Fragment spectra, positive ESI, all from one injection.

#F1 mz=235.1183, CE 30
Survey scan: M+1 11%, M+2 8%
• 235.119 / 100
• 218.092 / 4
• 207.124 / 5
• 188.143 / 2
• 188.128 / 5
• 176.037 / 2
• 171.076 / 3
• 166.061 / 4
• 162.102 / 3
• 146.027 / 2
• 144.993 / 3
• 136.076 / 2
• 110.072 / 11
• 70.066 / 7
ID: Assigned ions: 218.092 C11H12N3O2+, 207.124 C10H15N4O+, 110.072 C5H8N3+, 70.066 C4H8N+. Tentatively Cyclo(his-pro), O=C1C(Cc2cnc[nH]2)N=C(O)C2CCCN12 or a related isomer (C11H14N4O2, [M+H]+). Class: Carboxylic acids and derivatives. It comes off at 4.9 min.
Ranked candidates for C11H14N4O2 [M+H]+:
Cyclo(his-pro), O=C1C(Cc2cnc[nH]2)N=C(O)C2CCCN12, p=27%
none of these, p=73%

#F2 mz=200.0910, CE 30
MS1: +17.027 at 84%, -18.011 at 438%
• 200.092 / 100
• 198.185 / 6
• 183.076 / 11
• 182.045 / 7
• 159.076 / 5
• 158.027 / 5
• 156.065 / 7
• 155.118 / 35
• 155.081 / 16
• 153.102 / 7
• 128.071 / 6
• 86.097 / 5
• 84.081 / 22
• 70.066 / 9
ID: Ion formula probably C9H14NO4+. Another ion of the same compound would help confirm this. It comes off at 4.9 min.

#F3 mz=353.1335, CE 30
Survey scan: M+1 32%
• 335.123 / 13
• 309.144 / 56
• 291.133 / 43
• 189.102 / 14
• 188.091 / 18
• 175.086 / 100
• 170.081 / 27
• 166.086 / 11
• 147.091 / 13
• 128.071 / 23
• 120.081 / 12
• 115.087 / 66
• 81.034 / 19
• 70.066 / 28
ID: Peaks explained: 309.144 C15H21N2O5+, 175.086 C10H11N2O+, 115.087 C5H11N2O+. Ion C16H21N2O7+, likely [M+H]+ of C16H20N2O7; structure open. It comes off at 4.7 min.
Ranked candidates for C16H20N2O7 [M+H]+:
Cc1cc2nc(C(=O)O)c(=O)n(CC(O)C(O)C(O)CO)c2cc1C, p=50%
none of these, p=50%

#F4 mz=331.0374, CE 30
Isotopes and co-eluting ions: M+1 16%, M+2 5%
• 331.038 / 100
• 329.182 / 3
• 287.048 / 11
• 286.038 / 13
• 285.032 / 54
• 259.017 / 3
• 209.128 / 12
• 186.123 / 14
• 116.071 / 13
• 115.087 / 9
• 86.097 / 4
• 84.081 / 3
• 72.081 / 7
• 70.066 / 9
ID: Losses from the precursor: CO2 to 287.048, CH2O2 to 285.032. Low-mass fragments fit 116.071 C5H10NO2+, 115.087 C5H11N2O+, 70.066 C4H8N+. Possible markers: 70.066 (proline immonium). It comes off at 4.8 min.

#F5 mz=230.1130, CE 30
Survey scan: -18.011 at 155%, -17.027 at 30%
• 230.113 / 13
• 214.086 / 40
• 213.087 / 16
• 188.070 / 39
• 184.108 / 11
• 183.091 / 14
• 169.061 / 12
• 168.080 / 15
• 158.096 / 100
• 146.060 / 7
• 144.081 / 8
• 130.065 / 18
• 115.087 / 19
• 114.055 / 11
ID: Ion formula probably C9H16N3O4+. This scan alone may not settle the call. Some main peaks are unassigned, so the spectrum may be mixed. It comes off at 4.8 min.

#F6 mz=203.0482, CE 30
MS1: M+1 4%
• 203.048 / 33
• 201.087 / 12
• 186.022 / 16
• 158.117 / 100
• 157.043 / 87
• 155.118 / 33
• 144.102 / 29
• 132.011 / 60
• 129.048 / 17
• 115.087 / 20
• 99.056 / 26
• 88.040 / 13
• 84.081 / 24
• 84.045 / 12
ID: Losses from the precursor: NH3 to 186.022, CH2O2 to 157.043, C2H2O3 to 129.048. Low-mass fragments fit 115.087 C5H11N2O+, 99.056 C4H7N2O+, 84.081 C5H10N+. Possible markers: 84.081 (lysine or pipecolate immonium). It comes off at 4.7 min.

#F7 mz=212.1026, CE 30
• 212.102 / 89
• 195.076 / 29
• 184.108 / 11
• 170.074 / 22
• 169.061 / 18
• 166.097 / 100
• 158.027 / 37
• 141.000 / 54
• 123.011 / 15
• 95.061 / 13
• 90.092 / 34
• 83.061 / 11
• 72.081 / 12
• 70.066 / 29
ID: Losses from the precursor: CH2O2 to 166.097. Low-mass fragments fit 166.097 C8H12N3O+, 90.092 C4H12NO+, 70.066 C4H8N+. Possible markers: 70.066 (proline immonium). The spectrum may be mixed. It comes off at 4.8 min.

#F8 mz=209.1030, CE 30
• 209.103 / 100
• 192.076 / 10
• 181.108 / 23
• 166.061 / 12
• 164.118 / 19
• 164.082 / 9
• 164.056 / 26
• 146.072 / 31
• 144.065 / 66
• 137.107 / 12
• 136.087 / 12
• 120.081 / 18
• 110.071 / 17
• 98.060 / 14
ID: Assigned ions: 181.108 C8H13N4O+, 166.061 C7H8N3O2+, 146.072 C8H8N3+, 120.081 C8H10N+, 110.071 C5H8N3+, 98.060 C5H8NO+. Ion formula probably C9H13N4O2+. Class: Carboxylic acids and derivatives. It comes off at 4.7 min.

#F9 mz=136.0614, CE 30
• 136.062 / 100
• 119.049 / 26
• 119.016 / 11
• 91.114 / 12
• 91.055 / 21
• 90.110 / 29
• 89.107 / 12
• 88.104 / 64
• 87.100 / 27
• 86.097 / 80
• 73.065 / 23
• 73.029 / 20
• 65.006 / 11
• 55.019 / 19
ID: Ion formula probably C5H6N5+. Some main peaks are unassigned, so the spectrum may be mixed. It comes off at 4.9 min.

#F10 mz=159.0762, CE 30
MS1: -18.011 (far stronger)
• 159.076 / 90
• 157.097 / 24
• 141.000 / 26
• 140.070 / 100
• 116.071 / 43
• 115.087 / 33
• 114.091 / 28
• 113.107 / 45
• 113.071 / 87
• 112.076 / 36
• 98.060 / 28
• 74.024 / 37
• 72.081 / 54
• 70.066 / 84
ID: Peaks explained: 116.071 C5H10NO2+, 113.071 C5H9N2O+, 72.081 C4H10N+, 70.066 C4H8N+. Ion C6H11N2O3+, likely [M+H]+ of C6H10N2O3; structure open. It comes off at 4.8 min.

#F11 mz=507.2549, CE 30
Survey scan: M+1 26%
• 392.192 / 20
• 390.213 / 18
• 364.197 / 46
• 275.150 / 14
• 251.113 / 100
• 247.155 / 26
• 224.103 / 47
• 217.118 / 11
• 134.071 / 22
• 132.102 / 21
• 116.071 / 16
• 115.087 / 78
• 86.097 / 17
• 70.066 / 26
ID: Ranked ion formulas (unconfirmed): C25H40N4O3PS+ (100% of fragment height). Low-mass fragments fit 134.071 C7H8N3+, 115.087 C5H11N2O+, 70.066 C4H8N+. Possible markers: 70.066 (proline immonium). It comes off at 4.8 min.

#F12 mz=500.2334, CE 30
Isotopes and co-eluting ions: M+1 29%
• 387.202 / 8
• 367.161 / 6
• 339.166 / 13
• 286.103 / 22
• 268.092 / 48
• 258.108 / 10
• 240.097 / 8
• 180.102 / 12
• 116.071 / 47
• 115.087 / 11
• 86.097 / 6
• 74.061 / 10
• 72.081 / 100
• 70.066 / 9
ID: Fragments: 268.092 C11H14N3O5+, 116.071 C5H10NO2+, 72.081 C4H10N+. Ion formula probably C21H34N5O9+. It comes off at 4.7 min.

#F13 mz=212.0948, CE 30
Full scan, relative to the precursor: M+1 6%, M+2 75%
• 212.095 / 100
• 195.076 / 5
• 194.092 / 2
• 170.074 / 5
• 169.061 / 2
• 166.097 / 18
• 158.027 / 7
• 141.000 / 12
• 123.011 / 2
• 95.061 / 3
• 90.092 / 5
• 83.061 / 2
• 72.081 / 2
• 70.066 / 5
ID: Ion formula probably C7H18NO4S+. The call may need more than this one scan. It comes off at 4.8 min.

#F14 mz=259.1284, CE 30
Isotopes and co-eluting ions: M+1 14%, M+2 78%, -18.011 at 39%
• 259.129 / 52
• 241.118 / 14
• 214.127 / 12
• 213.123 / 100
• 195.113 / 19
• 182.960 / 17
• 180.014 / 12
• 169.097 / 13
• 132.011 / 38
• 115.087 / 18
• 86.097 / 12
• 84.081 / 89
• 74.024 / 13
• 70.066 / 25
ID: Ion C11H19N2O5+, likely [M+H]+ of C11H18N2O5; structure open. It comes off at 4.8 min.

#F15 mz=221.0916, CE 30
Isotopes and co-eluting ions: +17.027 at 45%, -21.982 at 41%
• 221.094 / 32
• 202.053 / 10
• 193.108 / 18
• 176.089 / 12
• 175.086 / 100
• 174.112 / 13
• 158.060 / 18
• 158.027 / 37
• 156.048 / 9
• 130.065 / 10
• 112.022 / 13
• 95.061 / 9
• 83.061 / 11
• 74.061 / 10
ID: Main product ions: 175.086 C10H11N2O+, 158.060 C10H8NO+, 130.065 C9H8N+, 83.061 C4H7N2+. Ion formula probably C11H13N2O3+. It comes off at 4.6 min.
Ranked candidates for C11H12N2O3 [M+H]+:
Oxindolylalanine, NC(CC1C(=O)Nc2ccccc21)C(=O)O, p=9%
2-hydroxy-tryptophan, NC(Cc1c(O)[nH]c2ccccc12)C(=O)O, p=7%
none of these, p=84%

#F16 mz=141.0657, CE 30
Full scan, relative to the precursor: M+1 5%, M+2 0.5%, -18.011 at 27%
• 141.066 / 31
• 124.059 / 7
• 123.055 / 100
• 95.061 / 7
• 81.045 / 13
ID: Peaks explained: 123.055 C6H7N2O+, 95.061 C5H7N2+, 81.045 C4H5N2+. Tentatively imidazole propionate, O=C(O)CCc1c[nH]cn1 (C6H8N2O2, [M+H]+). Class: Azoles. It comes off at 4.8 min.
Ranked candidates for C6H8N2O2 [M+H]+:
imidazole propionate, O=C(O)CCc1c[nH]cn1, p=53%
2-(1,2-dihydropyrazin-2-yl)acetic acid, O=C(O)CC1C=NC=CN1, p=5%
none of these, p=42%

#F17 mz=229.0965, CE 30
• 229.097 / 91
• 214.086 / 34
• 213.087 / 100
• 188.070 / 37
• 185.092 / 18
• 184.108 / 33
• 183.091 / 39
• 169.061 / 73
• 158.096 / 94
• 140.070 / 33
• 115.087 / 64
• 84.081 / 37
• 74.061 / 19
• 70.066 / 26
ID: Ion formula probably C13H13N2O2+. This scan alone may not settle the call. The spectrum may be mixed. It comes off at 4.9 min.

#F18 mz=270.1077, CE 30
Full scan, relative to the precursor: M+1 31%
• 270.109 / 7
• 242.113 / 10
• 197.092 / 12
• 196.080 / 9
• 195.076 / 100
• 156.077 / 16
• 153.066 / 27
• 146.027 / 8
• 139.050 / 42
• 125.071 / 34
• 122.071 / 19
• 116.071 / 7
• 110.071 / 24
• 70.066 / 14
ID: Losses from the precursor: C2H5NO2 to 195.076. Low-mass fragments fit 156.077 C6H10N3O2+, 139.050 C6H7N2O2+, 122.071 C6H8N3+. It comes off at 4.9 min.

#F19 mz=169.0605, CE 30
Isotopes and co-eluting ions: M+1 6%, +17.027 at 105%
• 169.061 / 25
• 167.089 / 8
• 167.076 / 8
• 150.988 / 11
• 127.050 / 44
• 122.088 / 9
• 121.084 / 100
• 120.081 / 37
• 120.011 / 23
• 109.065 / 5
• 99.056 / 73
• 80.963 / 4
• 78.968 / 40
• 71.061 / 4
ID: Fragments: 127.050 C5H7N2O2+, 99.056 C4H7N2O+. Ion formula C7H9N2O3+; adduct and structure open. Some main peaks are unassigned, so the spectrum may be mixed. It comes off at 4.7 min.

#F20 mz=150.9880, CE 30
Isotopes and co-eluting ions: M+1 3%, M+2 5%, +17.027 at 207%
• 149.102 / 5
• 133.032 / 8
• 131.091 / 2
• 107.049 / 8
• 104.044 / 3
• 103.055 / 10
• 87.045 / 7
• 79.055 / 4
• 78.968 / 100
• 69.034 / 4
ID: Peaks explained: 87.045 C4H7O2+, 78.968 CH3S2+, 69.034 C4H5O+. Ion formula probably C4H7O2S2+. It comes off at 4.7 min.

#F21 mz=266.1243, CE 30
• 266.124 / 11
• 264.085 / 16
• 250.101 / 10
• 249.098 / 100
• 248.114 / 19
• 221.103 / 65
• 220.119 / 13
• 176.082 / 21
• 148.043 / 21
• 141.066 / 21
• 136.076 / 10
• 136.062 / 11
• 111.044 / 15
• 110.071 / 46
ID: Assigned ions: 249.098 C11H13N4O3+, 221.103 C10H13N4O2+, 141.066 C6H9N2O2+, 110.071 C5H8N3+. Tentatively NC(=O)C(Cc1cnc[nH]1)NC(=O)C1CCC(=O)N1 or a related isomer (C11H15N5O3, [M+H]+). It comes off at 4.9 min.
Ranked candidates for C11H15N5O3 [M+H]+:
NC(=O)C(Cc1cnc[nH]1)NC(=O)C1CCC(=O)N1, p=20%
NC(=O)CCC1NC(=O)C(Cc2cnc[nH]2)NC1=O (in silico), p=3%
none of these, p=77%

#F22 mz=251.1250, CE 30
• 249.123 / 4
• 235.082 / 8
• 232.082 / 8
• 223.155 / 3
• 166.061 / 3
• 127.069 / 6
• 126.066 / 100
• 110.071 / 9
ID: Tentatively 5-methylcytosine, Cc1cnc(=O)[nH]c1N (C5H7N3O, [2M+H]+). Another ion of the same compound would help confirm this. It comes off at 4.8 min.

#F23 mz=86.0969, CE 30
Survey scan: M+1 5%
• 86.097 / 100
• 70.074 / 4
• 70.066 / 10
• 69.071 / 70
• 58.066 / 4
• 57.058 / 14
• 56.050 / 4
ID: Main product ions: 70.066 C4H8N+, 69.071 C5H9+, 58.066 C3H8N+, 56.050 C3H6N+. Ion C5H12N+, likely [M+H]+ of C5H11N; structure open. It comes off at 4.7 min.

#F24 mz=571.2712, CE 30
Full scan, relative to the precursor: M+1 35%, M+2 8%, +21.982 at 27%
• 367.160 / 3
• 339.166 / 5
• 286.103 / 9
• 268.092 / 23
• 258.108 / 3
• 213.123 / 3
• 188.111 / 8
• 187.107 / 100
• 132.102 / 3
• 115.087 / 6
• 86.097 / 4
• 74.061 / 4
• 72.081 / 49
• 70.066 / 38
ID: Fragment formulas: 268.092 C11H14N3O5+, 187.107 C8H15N2O3+, 115.087 C5H11N2O+, 86.097 C5H12N+, 72.081 C4H10N+, 70.066 C4H8N+. Ion formula probably C24H39N6O10+. It comes off at 4.6 min.

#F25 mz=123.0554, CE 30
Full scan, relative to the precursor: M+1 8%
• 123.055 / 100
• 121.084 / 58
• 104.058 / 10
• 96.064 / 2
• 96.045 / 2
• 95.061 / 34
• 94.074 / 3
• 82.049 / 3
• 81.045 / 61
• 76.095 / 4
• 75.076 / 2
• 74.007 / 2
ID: Main product ions: 95.061 C5H7N2+, 81.045 C4H5N2+. [M+H]+ of C6H6N2O, probably 2-Acetylpyrazine, CC(=O)c1cnccn1. Class: Organooxygen compounds. It comes off at 4.8 min.
Ranked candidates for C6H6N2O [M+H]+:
2-Acetylpyrazine, CC(=O)c1cnccn1, p=83%
none of these, p=17%

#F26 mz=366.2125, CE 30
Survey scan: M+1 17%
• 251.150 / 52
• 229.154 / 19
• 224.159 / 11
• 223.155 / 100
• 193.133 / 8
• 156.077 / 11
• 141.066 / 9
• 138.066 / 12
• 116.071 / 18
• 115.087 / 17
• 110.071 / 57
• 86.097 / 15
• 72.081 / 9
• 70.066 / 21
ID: Ion C17H28N5O4+, likely [M+H]+ of C17H27N5O4; structure open. Class: Carboxylic acids and derivatives. It comes off at 4.7 min.
Ranked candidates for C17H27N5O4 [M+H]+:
CCC(C)C(NC(=O)C(N)Cc1cnc[nH]1)C(=O)N1CCCC1C(=O)O, p=17%
CC(C)CC(NC(=O)C(N)Cc1cnc[nH]1)C(=O)N1CCCC1C(=O)O, p=16%
none of these, p=67%

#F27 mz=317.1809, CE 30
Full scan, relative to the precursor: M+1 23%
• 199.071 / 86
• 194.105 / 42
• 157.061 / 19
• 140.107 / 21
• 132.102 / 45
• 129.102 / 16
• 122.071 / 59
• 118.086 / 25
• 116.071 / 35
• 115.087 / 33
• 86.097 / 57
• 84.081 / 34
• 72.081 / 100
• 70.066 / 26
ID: Ion C13H25N4O5+, likely [M+H]+ of C13H24N4O5; structure open. This scan alone may not settle the call. It comes off at 4.9 min.

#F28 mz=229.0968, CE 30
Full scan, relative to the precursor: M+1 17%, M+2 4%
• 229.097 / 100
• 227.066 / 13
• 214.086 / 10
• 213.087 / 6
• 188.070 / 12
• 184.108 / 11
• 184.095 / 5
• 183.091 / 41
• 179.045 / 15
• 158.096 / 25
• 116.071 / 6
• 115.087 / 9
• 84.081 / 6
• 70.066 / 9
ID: Ion formula probably C13H13N2O2+. This scan alone may not settle the call. It comes off at 4.7 min.

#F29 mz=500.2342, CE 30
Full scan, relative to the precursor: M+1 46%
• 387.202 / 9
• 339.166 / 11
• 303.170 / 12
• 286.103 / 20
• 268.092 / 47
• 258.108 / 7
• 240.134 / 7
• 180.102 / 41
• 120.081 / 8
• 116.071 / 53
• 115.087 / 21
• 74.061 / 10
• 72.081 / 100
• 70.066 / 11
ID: Fragment formulas: 268.092 C11H14N3O5+, 116.071 C5H10NO2+, 72.081 C4H10N+. Ion formula probably C21H34N5O9+. It comes off at 4.9 min.

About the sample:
Sample origin: Mus musculus gut microbiota
Acquired on: Thermo Q Exactive Orbitrap
Treatment: 13C-cellulose
Time: 24 h
Dose: 4 g/L
Material: culture medium of fecal microbiota
Method: HILIC positive mode
Run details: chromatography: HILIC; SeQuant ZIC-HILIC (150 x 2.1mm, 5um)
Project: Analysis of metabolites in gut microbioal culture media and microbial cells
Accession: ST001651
